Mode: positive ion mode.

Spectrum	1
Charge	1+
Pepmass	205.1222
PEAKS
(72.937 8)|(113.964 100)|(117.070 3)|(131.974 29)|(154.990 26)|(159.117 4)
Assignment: Reads as inorganic or metal-containing ion. (p = 0.80). It comes off at 343 s.

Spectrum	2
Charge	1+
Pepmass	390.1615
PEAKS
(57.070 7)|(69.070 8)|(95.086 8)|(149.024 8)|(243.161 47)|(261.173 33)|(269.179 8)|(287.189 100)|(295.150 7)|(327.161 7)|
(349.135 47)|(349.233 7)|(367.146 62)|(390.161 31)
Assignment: Low-mass fragments fit 95.086 C7H11+, 69.070 C5H9+, 57.070 C4H9+. No formula scored well. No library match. It comes off at 371 s.

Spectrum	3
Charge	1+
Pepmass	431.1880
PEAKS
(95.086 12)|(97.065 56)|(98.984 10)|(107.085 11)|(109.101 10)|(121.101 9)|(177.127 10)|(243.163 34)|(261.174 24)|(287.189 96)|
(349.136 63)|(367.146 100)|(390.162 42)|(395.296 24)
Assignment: Low-mass fragments fit 121.101 C9H13+, 109.101 C8H13+, 107.085 C8H11+, 97.065 C6H9O+, 95.086 C7H11+. No formula scored well. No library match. It comes off at 372 s.

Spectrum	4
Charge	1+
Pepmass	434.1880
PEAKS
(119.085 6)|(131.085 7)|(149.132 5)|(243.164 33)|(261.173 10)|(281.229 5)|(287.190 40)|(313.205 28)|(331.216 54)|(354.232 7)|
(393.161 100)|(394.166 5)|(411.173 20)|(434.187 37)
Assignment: Low-mass fragments fit 131.085 C10H11+, 119.085 C9H11+. No formula scored well. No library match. It comes off at 383 s.

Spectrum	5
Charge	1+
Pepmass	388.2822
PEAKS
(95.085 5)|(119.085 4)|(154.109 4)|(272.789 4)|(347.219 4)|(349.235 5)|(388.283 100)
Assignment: Composition C22H39NNaO3+; not identified further. Another ion of the same compound would help confirm this. It comes off at 388 s.

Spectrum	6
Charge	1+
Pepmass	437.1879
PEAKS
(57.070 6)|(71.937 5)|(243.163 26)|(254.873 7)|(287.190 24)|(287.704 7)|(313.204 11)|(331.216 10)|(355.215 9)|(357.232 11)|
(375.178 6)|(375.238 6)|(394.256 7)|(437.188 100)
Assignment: Mass differences fit SO3 to 357.232. Low-mass fragments fit 57.070 C4H9+. No formula scored well. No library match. It comes off at 389 s.

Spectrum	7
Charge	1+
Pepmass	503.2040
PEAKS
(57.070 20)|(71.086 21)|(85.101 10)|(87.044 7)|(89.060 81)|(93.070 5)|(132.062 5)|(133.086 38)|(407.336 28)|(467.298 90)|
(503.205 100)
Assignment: Low-mass fragments fit 133.086 C6H13O3+, 93.070 C7H9+, 89.060 C4H9O2+, 87.044 C4H7O2+, 85.101 C6H13+, 71.086 C5H11+, 57.070 C4H9+. Possible markers: 133.086 (polyethylene glycol unit), 89.060 (polyethylene glycol unit). No formula scored well. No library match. It comes off at 395 s.

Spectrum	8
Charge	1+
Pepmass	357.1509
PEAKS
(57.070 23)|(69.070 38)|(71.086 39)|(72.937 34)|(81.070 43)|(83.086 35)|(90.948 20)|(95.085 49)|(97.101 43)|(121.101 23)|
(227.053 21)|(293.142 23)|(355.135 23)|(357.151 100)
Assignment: Low-mass fragments fit 121.101 C9H13+, 97.101 C7H13+, 95.085 C7H11+, 83.086 C6H11+, 81.070 C6H9+, 71.086 C5H11+, 69.070 C5H9+, 57.070 C4H9+. Formula candidates: C16H26ClN4OS+, score 0.08. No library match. It comes off at 397 s.

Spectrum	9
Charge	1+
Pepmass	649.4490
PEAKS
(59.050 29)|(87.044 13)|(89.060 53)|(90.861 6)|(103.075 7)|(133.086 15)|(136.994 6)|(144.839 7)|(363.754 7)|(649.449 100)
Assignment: Likely formula C32H66O11 ([M+Na]+, ion C32H66NaO11+). Another ion of the same compound would help confirm this. (p = 0.80). It comes off at 406 s.
Peaks: m/z 59.050 C3H7O+; m/z 87.044 C4H7O2+; m/z 89.060 C4H9O2+; m/z 103.075 C5H11O2+; m/z 133.086 C6H13O3+; m/z 649.449 precursor

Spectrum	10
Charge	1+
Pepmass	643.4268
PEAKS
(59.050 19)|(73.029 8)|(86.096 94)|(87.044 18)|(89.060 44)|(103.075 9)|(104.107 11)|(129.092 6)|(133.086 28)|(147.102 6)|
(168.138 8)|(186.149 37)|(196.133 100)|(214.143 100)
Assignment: Tentatively CCC1OC(=O)C(C(C)C)N(C)C(=O)C(C(C)C)OC(=O)C(C(C)C)N(C)C(=O)C(C(C)C)OC(=O)C(C(C)C)N(C)C1=O or a related isomer (C32H55N3O9, [M+NH4]+). Class: Peptidomimetics. (p = 0.52). It comes off at 420 s.
Chance of each structure for C32H55N3O9 [M+NH4]+: 0.19 CCC1OC(=O)C(C(C)C)N(C)C(=O)C(C(C)C)OC(=O)C(C(C)C)N(C)C(=O)C(C(C)C)OC(=O)C(C(C)C)N(C)C1=O; 0.16 enniatin B2, CC(C)C1NC(=O)C(C(C)C)OC(=O)C(C(C)C)N(C)C(=O)C(C(C)C)OC(=O)C(C(C)C)N(C)C(=O)C(C(C)C)OC1=O; 0.10 enniatin K1, CCC1C(=O)OC(C(C)C)C(=O)N(C)C(C(C)C)C(=O)OC(C(C)C)C(=O)N(C)C(C(C)C)C(=O)OC(C(C)C)C(=O)N1C; 0.55 something else
Peaks: m/z 59.050 C3H7O+; m/z 73.029 C3H5O2+; m/z 86.096 C5H12N+; m/z 87.044 C4H7O2+; m/z 103.075 C5H11O2+; m/z 104.107 C5H14NO+; m/z 129.092 C7H13O2+; m/z 147.102 C7H15O3+; m/z 168.138 C10H18NO+; m/z 186.149 C10H20NO2+; m/z 196.133 C11H18NO2+; m/z 214.143 C11H20NO3+

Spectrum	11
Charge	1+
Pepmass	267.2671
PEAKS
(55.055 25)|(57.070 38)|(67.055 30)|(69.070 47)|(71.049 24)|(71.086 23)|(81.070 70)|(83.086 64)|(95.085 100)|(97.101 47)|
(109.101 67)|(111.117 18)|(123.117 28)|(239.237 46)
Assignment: Composition C18H35O+; not identified further. (p = 1.00). It comes off at 440 s.
Peaks: m/z 55.055 C4H7+; m/z 57.070 C4H9+; m/z 67.055 C5H7+; m/z 69.070 C5H9+; m/z 71.049 C4H7O+; m/z 71.086 C5H11+; m/z 81.070 C6H9+; m/z 83.086 C6H11+; m/z 95.085 C7H11+; m/z 97.101 C7H13+; m/z 109.101 C8H13+; m/z 111.117 C8H15+; m/z 123.117 C9H15+; m/z 239.237 C16H31O+ (loss of C2H4)

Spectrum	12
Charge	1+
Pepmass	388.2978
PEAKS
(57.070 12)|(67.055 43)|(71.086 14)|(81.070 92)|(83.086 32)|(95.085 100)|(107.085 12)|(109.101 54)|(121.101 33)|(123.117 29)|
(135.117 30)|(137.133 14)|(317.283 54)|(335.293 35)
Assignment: Tentative composition C22H43ClNO2+. (p = 0.56). It comes off at 440 s.
Peaks: m/z 57.070 C4H9+; m/z 67.055 C5H7+; m/z 71.086 C5H11+; m/z 81.070 C6H9+; m/z 83.086 C6H11+; m/z 95.085 C7H11+; m/z 107.085 C8H11+; m/z 109.101 C8H13+; m/z 121.101 C9H13+; m/z 123.117 C9H15+; m/z 135.117 C10H15+; m/z 137.133 C10H17+

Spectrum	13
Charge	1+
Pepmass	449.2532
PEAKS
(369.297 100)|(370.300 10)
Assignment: [M+Na]+ of C20H42O7S; probably 2-[2-(2-tetradecoxyethoxy)ethoxy]ethyl hydrogen sulfate, CCCCCCCCCCCCCCOCCOCCOCCOS(=O)(=O)O or a near isomer. Class: Organic sulfuric acids and derivatives. This scan alone may not settle the call. (p = 0.74). It comes off at 443 s.
Chance of each structure for C20H42O7S [M+Na]+: 0.74 2-[2-(2-tetradecoxyethoxy)ethoxy]ethyl hydrogen sulfate, CCCCCCCCCCCCCCOCCOCCOCCOS(=O)(=O)O; 0.26 something else
Peaks: m/z 369.297 C20H42NaO4+ (loss of SO3)

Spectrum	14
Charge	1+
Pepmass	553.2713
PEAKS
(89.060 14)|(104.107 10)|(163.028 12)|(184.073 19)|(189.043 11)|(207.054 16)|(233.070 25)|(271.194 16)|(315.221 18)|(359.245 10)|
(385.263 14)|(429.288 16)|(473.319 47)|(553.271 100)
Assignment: Low-mass fragments fit 104.107 C5H14NO+, 89.060 C4H9O2+. Possible markers: 104.107 (choline), 89.060 (polyethylene glycol unit). No formula scored well. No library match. It comes off at 451 s.

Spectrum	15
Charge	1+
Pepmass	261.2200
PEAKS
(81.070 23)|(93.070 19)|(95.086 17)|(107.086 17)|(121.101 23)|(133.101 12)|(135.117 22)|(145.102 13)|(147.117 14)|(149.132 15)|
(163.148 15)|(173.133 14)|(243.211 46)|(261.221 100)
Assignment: A weak lead: FA 18:3, C18H30O2, [M+H-H2O]+. (p = 0.54). It comes off at 451 s.
Peaks: m/z 81.070 C6H9+; m/z 93.070 C7H9+; m/z 95.086 C7H11+; m/z 107.086 C8H11+; m/z 121.101 C9H13+; m/z 133.101 C10H13+; m/z 135.117 C10H15+; m/z 145.102 C11H13+; m/z 147.117 C11H15+; m/z 149.132 C11H17+; m/z 163.148 C12H19+ (loss of C6H10O); m/z 173.133 C13H17+ (loss of C5H12O); m/z 243.211 C18H27+ (loss of H2O); m/z 261.221 precursor

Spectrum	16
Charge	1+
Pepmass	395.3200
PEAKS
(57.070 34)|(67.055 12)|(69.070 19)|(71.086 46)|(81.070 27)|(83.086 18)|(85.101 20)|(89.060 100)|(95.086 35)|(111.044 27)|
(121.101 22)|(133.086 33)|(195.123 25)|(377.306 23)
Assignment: Low-mass fragments fit 133.086 C6H13O3+, 121.101 C9H13+, 111.044 C6H7O2+, 95.086 C7H11+, 89.060 C4H9O2+, 85.101 C6H13+, 83.086 C6H11+, 81.070 C6H9+, 71.086 C5H11+, 69.070 C5H9+, 67.055 C5H7+, 57.070 C4H9+. Possible markers: 133.086 (polyethylene glycol unit), 89.060 (polyethylene glycol unit). No formula scored well. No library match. It comes off at 455 s.

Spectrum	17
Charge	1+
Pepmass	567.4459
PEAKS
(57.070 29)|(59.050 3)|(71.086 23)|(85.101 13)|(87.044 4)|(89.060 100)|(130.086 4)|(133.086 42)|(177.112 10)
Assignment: Tentatively CCCCCCCCCCCCCCOCCOCCOCCOCCOCCOCCOCCOCCO or a related isomer (C30H62O9, [M+H]+). (p = 0.52). It comes off at 457 s.
Chance of each structure for C30H62O9 [M+H]+: 0.52 CCCCCCCCCCCCCCOCCOCCOCCOCCOCCOCCOCCOCCO; 0.48 something else
Peaks: m/z 57.070 C4H9+; m/z 71.086 C5H11+; m/z 85.101 C6H13+; m/z 89.060 C4H9O2+; m/z 133.086 C6H13O3+; m/z 177.112 C8H17O4+

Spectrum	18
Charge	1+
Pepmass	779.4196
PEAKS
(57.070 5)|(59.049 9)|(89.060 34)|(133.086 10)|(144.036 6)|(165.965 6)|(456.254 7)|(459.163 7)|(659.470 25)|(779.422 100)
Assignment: Low-mass fragments fit 133.086 C6H13O3+, 89.060 C4H9O2+, 59.049 C3H7O+, 57.070 C4H9+. Possible markers: 133.086 (polyethylene glycol unit), 89.060 (polyethylene glycol unit). No formula scored well. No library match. It comes off at 458 s.

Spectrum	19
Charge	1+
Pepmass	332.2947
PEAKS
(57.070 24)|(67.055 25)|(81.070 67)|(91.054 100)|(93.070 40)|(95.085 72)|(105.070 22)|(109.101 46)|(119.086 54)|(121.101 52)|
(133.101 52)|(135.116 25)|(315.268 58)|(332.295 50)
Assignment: Likely the lipid FA 22:4 amide (C22H37NO, [M+H]+). (p = 0.76). It comes off at 477 s.
Peaks: m/z 57.070 C4H9+; m/z 67.055 C5H7+; m/z 81.070 C6H9+; m/z 91.054 C7H7+; m/z 93.070 C7H9+; m/z 95.085 C7H11+; m/z 105.070 C8H9+; m/z 109.101 C8H13+; m/z 119.086 C9H11+; m/z 121.101 C9H13+; m/z 133.101 C10H13+; m/z 135.116 C10H15+; m/z 315.268 C22H35O+ (loss of NH3); m/z 332.295 precursor

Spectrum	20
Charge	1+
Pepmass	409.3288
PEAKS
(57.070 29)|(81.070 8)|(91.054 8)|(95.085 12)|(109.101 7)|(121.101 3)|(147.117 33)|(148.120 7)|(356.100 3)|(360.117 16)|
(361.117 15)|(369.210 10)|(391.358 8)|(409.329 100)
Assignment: Low-mass fragments fit 147.117 C11H15+, 121.101 C9H13+, 109.101 C8H13+, 95.085 C7H11+, 91.054 C7H7+, 81.070 C6H9+, 57.070 C4H9+. Possible markers: 91.054 (benzyl or tropylium). No formula scored well. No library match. It comes off at 487 s.

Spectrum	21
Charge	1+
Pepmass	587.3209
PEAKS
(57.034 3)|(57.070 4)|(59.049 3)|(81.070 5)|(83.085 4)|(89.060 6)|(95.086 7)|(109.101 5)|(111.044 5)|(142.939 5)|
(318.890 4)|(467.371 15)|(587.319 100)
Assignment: Low-mass fragments fit 111.044 C6H7O2+, 109.101 C8H13+, 95.086 C7H11+, 89.060 C4H9O2+, 83.085 C6H11+, 81.070 C6H9+, 59.049 C3H7O+, 57.070 C4H9+. Possible markers: 89.060 (polyethylene glycol unit). No formula scored well. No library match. It comes off at 523 s.

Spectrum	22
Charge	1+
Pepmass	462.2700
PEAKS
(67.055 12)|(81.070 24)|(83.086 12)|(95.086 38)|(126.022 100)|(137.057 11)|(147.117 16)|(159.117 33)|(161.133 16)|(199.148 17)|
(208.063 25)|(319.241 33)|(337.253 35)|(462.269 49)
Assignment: Low-mass fragments fit 159.117 C12H15+, 147.117 C11H15+, 95.086 C7H11+, 83.086 C6H11+, 81.070 C6H9+, 67.055 C5H7+. No formula scored well. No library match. It comes off at 526 s.

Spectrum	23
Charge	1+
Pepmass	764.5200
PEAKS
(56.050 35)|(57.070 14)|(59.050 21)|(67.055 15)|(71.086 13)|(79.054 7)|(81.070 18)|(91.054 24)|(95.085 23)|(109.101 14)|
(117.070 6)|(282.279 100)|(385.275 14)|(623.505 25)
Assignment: Likely formula C43H74NO8P ([M+H]+, ion C43H75NO8P+). (p = 0.76). It comes off at 530 s.
Peaks: m/z 56.050 C3H6N+; m/z 57.070 C4H9+; m/z 59.050 C3H7O+; m/z 67.055 C5H7+; m/z 71.086 C5H11+; m/z 79.054 C6H7+; m/z 81.070 C6H9+; m/z 91.054 C7H7+; m/z 95.085 C7H11+; m/z 109.101 C8H13+; m/z 117.070 C9H9+; m/z 282.279 C18H36NO+; m/z 623.505 C41H67O4+

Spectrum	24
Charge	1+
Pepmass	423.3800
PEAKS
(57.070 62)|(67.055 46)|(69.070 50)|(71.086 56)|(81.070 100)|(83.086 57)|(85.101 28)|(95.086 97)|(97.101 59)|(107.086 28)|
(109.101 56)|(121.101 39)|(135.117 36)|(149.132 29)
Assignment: Low-mass fragments fit 149.132 C11H17+, 135.117 C10H15+, 121.101 C9H13+, 109.101 C8H13+, 107.086 C8H11+, 97.101 C7H13+, 95.086 C7H11+, 85.101 C6H13+, 83.086 C6H11+, 81.070 C6H9+, 71.086 C5H11+, 69.070 C5H9+, 67.055 C5H7+, 57.070 C4H9+. No formula scored well. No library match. It comes off at 552 s.

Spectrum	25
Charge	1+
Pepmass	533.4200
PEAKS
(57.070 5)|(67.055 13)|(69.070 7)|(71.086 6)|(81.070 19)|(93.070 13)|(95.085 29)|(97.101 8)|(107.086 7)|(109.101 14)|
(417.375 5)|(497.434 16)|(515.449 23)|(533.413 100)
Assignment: Low-mass fragments fit 109.101 C8H13+, 107.086 C8H11+, 97.101 C7H13+, 95.085 C7H11+, 93.070 C7H9+, 81.070 C6H9+, 71.086 C5H11+, 69.070 C5H9+, 67.055 C5H7+, 57.070 C4H9+. No formula scored well. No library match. It comes off at 553 s.

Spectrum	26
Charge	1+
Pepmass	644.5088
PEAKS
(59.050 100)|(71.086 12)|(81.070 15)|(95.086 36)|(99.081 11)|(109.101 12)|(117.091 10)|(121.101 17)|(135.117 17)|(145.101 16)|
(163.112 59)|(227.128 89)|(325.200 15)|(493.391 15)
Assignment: Formula candidates: C36H70NO8+, score 0.77. Under C36H70NO8+: fragments: 325.200 C18H29O5+, 227.128 C12H19O4+, 163.112 C11H15O+, 145.101 C11H13+, 135.117 C10H15+, 121.101 C9H13+, 117.091 C6H13O2+, 109.101 C8H13+, 99.081 C6H11O+, 95.086 C7H11+, 81.070 C6H9+, 71.086 C5H11+, 59.050 C3H7O+. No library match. It comes off at 569 s.

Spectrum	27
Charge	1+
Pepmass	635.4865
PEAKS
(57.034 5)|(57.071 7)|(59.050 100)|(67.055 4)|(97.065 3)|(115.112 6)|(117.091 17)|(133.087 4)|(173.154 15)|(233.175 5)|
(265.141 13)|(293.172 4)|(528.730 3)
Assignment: Low-mass fragments fit 173.154 C10H21O2+, 117.091 C6H13O2+, 115.112 C7H15O+, 59.050 C3H7O+. Formula candidates: C36H68NaO7+, score 0.12. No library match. It comes off at 575 s.

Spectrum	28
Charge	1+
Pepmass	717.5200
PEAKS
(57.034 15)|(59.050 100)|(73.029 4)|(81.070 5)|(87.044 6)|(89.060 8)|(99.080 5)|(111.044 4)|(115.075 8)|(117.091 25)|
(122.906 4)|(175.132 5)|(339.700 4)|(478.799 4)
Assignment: Low-mass fragments fit 117.091 C6H13O2+, 115.075 C6H11O2+, 89.060 C4H9O2+, 87.044 C4H7O2+, 59.050 C3H7O+, 57.034 C3H5O+. No formula scored well. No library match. It comes off at 576 s.

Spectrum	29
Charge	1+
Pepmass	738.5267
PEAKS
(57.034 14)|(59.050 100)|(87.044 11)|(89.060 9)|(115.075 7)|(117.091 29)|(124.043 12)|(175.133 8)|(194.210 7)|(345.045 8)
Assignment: Low-mass fragments fit 117.091 C6H13O2+, 115.075 C6H11O2+, 89.060 C4H9O2+, 87.044 C4H7O2+, 59.050 C3H7O+, 57.034 C3H5O+. No formula scored well. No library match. It comes off at 577 s.

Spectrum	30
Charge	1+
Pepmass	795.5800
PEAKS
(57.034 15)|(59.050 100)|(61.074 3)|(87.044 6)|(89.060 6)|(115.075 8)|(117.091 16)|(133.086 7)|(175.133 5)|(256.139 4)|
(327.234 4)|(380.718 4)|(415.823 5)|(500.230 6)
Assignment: Low-mass fragments fit 133.086 C6H13O3+, 117.091 C6H13O2+, 115.075 C6H11O2+, 89.060 C4H9O2+, 87.044 C4H7O2+, 59.050 C3H7O+, 57.034 C3H5O+. No formula scored well. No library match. It comes off at 579 s.

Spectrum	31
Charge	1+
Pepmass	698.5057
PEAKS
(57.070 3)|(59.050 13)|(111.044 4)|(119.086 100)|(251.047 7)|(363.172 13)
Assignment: Low-mass fragments fit 119.086 C9H11+, 59.050 C3H7O+. No formula scored well. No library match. It comes off at 591 s.

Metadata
Organism or sample type: Mus musculus
Mass spectrometer: Q Exactive
Run details: treatment: control (no sleep deprivation); material: serum; extract: methanol-water (4:1); health: healthy; strain: C57BL/6N; method: C18 reverse phase, positive mode, Q Exactive
Study: ONR Primary - plasma
Tags: sleep, GNPS, plasma, metabolomics
